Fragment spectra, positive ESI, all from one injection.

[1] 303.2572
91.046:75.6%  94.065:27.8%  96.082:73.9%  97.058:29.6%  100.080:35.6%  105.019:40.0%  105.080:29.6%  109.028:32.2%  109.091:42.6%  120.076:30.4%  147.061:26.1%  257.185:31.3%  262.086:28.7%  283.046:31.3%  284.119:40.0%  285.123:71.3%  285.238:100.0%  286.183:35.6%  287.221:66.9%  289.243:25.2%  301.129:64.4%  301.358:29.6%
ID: Fragments with one fitting formula: 96.082 C6H10N+. Retention 1095 s.

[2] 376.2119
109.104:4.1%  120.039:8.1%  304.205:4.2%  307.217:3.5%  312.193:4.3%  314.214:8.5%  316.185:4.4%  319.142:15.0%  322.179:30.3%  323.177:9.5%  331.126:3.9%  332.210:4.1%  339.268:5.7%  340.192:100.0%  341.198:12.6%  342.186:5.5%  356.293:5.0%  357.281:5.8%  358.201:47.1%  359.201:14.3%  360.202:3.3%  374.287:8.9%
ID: Ion formula probably C21H30NO5+. Retention 1096 s.
Peak formulas, by exact mass: 314.214 C20H28NO2+ (loss of CH2O3); 322.179 C21H24NO2+ (loss of 3 H2O); 340.192 C21H26NO3+ (loss of 2 H2O); 358.201 C21H28NO4+ (loss of H2O)

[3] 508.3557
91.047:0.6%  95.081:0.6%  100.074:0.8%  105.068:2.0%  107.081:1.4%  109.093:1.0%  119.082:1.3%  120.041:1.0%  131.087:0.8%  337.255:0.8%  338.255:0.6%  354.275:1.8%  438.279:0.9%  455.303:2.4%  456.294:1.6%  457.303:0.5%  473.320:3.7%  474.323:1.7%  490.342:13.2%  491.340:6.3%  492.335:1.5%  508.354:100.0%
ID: Mass differences fit H2O to 490.342, H2O + NH3 to 473.320. Retention 1105 s.

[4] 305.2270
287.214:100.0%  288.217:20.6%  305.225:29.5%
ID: Mass differences fit H2O to 287.214. Candidate ion formulas, none certain: C18H29N2O2+ (85% of fragment height); C16H34O3P+ (61% of fragment height); C15H33N2O2S+ (61% of fragment height). Retention 1121 s.

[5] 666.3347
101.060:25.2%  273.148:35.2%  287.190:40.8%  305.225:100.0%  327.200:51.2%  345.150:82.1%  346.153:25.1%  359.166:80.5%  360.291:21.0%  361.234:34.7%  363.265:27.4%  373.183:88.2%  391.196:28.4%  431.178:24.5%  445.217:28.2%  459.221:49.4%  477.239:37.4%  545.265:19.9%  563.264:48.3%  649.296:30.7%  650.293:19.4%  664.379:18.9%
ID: Candidate ion formulas, none certain: C30H52NO15+ (100% of fragment height). Retention 1128 s.

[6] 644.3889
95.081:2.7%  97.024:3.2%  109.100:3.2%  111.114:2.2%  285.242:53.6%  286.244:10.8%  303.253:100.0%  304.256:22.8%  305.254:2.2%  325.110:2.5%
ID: Ion formula probably C29H58NO14+. Retention 1133 s.
Peak formulas, by exact mass: 285.242 C17H33O3+; 303.253 C17H35O4+

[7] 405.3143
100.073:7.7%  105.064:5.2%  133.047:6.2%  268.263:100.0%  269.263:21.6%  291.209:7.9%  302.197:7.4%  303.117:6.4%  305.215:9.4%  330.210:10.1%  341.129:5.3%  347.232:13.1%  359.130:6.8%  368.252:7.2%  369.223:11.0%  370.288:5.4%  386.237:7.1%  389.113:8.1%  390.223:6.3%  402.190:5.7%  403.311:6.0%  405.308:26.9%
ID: Ion formula probably C24H41N2O3+. A better scan would help confirm this. Retention 1145 s.
Peak formulas, by exact mass: 105.064 C3H9N2O2+; 268.263 C17H34NO+; 347.232 C20H31N2O3+ (loss of C4H10); 405.308 C24H41N2O3+ precursor

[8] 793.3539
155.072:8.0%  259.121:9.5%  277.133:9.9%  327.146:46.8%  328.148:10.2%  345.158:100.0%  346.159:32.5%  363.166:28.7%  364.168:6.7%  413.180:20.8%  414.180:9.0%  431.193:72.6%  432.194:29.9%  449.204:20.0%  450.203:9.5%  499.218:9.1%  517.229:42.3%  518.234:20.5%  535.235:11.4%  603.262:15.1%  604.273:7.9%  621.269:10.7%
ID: [M+H]+ of C36H56O19; best candidate, uncertain: CC(O)CC(=O)OC(C)CC(=O)OC(C)CC(=O)OC(C)CC(=O)OC(C)CC(=O)OC(C)CC(=O)OC(C)CC(=O)OC(C)CC(=O)OC(C)CC(=O)O. Class: Carboxylic acids and derivatives. Retention 1152 s.
Possible structures for C36H56O19 [M+H]+ (probability): CC(O)CC(=O)OC(C)CC(=O)OC(C)CC(=O)OC(C)CC(=O)OC(C)CC(=O)OC(C)CC(=O)OC(C)CC(=O)OC(C)CC(=O)OC(C)CC(=O)O: 0.58; not listed: 0.42
Peak formulas, by exact mass: 155.072 C8H11O3+; 259.121 C12H19O6+; 327.146 C16H23O7+; 345.158 C16H25O8+; 363.166 C16H27O9+; 413.180 C20H29O9+; 431.193 C20H31O10+; 449.204 C20H33O11+; 499.218 C24H35O11+; 517.229 C24H37O12+; 535.235 C24H39O13+; 603.262 C28H43O14+

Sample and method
Organisms in the study include: Salinispora, Pseudomonas stutzeri, Pseudomonas plecoglossicida, Bacillus velezensis
Instrument: micrOTOF-Q II
Preparation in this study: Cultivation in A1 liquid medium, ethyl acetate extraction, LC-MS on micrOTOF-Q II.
Material: culture extract
Medium: A1 liquid medium
Extract: ethyl acetate
Dataset: Dataset Creation from GNPS Molcular Networking - LOTE03
